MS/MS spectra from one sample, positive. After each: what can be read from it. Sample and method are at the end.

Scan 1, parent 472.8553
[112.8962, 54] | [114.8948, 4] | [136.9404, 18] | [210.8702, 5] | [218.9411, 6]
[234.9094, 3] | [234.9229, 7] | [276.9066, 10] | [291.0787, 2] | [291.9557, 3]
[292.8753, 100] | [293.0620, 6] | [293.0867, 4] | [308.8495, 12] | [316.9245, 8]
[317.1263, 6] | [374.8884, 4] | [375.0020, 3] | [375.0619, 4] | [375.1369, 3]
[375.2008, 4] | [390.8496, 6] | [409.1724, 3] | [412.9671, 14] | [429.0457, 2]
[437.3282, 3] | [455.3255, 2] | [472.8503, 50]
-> Likely inorganic or metal-containing ion. Confidence 0.80. Eluted at 0.5 min.

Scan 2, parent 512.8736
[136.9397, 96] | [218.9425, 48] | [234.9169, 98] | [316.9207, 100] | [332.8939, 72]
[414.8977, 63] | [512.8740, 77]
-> Likely inorganic or metal-containing ion. Confidence 0.80. Eluted at 0.4 min.

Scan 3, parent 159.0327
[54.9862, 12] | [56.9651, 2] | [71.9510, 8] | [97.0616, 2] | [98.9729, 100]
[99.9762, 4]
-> Likely inorganic or metal-containing ion. Confidence 0.80. Eluted at 0.3 min.

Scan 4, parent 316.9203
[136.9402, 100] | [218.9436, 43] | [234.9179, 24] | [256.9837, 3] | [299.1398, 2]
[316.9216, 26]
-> Reads as salt cluster ion (C4H9O8PNaK2+). Confidence 0.97. Eluted at 0.4 min.

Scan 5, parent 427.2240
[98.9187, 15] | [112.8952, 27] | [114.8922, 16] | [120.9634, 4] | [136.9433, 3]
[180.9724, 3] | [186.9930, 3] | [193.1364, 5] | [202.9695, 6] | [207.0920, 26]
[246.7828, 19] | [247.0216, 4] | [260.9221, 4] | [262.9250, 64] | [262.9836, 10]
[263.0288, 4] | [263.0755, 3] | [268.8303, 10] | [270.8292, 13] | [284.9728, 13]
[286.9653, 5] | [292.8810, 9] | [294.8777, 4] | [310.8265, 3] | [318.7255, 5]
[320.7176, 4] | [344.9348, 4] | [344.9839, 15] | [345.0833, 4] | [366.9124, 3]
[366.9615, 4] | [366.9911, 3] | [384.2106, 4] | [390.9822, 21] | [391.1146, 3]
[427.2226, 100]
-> Ion formula probably C25H27N6O+. Much of the strong signal is not assigned to this ion. Eluted at 0.4 min.

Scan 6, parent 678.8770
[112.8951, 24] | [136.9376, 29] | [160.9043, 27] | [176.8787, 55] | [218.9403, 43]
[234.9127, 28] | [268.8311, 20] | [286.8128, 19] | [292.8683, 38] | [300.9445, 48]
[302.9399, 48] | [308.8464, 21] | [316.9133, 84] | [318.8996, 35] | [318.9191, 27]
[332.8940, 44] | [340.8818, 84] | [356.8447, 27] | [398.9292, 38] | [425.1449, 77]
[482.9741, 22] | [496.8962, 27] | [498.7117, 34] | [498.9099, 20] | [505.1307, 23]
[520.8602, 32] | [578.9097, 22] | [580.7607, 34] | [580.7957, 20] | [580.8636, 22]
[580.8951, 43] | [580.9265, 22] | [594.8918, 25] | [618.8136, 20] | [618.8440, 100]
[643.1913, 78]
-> Likely inorganic or metal-containing ion. Confidence 0.65. Eluted at 0.5 min.

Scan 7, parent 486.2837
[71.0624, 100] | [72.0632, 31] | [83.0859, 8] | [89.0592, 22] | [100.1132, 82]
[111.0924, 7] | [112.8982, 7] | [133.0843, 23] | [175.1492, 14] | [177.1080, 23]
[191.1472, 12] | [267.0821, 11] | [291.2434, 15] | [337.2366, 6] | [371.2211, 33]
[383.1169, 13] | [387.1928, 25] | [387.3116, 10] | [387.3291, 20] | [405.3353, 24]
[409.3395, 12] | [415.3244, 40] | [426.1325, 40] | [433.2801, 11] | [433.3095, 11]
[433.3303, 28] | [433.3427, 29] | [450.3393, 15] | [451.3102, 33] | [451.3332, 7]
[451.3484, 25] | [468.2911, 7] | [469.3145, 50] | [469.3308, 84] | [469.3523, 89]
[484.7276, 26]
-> Low-mass fragments fit 111.0924 C6H11N2+, 89.0592 C4H9O2+, 83.0859 C6H11+. Often a marker: 89.0592 (polyethylene glycol unit); isomers are possible. Eluted at 0.6 min.

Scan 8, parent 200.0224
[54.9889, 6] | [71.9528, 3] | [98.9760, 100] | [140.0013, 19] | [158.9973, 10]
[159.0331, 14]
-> Reads as calcium adduct ion (CaC6H10NO4+). Confidence 0.80. Eluted at 0.1 min.

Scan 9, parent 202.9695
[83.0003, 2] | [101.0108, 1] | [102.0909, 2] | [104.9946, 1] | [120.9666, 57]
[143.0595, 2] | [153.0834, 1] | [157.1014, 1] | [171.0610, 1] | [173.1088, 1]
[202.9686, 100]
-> Reads as salt cluster ion (C4H6O4Na2K+). Confidence 0.97. Eluted at 0.4 min.

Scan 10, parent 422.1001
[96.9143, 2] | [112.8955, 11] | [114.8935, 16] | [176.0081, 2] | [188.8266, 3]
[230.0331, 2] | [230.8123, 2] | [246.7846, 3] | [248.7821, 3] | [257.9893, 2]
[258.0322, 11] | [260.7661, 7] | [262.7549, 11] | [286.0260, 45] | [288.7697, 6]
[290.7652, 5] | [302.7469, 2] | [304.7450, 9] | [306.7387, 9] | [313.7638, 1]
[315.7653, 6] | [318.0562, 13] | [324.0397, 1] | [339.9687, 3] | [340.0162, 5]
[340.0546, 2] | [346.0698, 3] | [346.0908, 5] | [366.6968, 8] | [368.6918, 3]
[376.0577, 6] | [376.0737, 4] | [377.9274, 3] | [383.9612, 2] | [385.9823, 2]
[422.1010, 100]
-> Likely O-Des[2-aminoethyl]-O-carboxymethyl dehydroamlodipine, CCOC(=O)c1c(COCC(=O)O)nc(C)c(C(=O)OC)c1-c1ccccc1Cl (C20H20ClNO7, [M+H]+). Eluted at 0.4 min.

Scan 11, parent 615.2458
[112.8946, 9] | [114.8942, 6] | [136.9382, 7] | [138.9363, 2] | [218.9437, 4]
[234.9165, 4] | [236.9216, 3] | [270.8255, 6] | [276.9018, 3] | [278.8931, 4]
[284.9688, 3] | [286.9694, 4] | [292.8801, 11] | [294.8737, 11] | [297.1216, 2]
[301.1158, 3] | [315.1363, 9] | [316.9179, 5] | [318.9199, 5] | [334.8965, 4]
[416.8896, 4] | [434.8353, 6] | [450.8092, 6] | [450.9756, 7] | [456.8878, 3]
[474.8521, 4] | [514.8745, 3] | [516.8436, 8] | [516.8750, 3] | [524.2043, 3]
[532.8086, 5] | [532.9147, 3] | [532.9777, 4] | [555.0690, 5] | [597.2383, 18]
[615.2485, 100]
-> C33H35N4O8+; most likely C33H34N4O8 as [M+H]+. No structure assigned. Eluted at 0.4 min.

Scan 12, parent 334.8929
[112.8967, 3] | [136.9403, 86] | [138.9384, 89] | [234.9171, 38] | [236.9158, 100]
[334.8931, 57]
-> Likely inorganic or metal-containing ion. Confidence 0.80. Eluted at 0.4 min.

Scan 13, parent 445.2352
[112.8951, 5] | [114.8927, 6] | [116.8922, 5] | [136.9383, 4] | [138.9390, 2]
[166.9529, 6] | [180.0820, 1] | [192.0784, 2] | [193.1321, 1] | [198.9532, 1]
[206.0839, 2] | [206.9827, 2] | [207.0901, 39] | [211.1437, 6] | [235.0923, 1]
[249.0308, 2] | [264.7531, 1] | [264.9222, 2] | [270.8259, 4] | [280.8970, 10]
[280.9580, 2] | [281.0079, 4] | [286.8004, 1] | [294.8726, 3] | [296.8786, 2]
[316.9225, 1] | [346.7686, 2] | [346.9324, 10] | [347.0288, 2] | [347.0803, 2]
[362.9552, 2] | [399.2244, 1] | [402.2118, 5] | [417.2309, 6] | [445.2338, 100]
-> Ion formula probably C25H29N6O2+. Eluted at 0.4 min.

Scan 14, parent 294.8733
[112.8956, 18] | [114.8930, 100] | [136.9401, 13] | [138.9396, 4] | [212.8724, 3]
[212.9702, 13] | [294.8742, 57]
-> Likely inorganic or metal-containing ion. Confidence 0.80. Eluted at 0.4 min.

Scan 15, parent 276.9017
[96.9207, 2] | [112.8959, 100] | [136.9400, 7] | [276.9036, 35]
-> Reads as salt cluster ion (C4H6O4ClNa2K2+). Confidence 0.95. Eluted at 0.4 min.

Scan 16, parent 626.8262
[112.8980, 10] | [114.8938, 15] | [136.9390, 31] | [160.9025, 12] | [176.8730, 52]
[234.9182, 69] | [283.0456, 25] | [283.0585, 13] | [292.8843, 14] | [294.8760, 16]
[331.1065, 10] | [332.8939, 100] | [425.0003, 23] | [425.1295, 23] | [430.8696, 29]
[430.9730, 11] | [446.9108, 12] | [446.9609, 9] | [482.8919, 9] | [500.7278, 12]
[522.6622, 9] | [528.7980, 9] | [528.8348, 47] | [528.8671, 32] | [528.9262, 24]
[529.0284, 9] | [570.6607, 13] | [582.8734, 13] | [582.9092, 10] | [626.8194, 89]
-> Likely inorganic or metal-containing ion. Confidence 0.65. Eluted at 0.5 min.

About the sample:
Organism: Homo sapiens
Neuropathy: present
Clinical group: pre-diabetic
Method: reversed-phase LC-MS positive mode QTOF
Material: plasma
Title: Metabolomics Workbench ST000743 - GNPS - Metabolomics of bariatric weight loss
Tags: Metabolomics Workbench, ST000743, MS analysis
Accession: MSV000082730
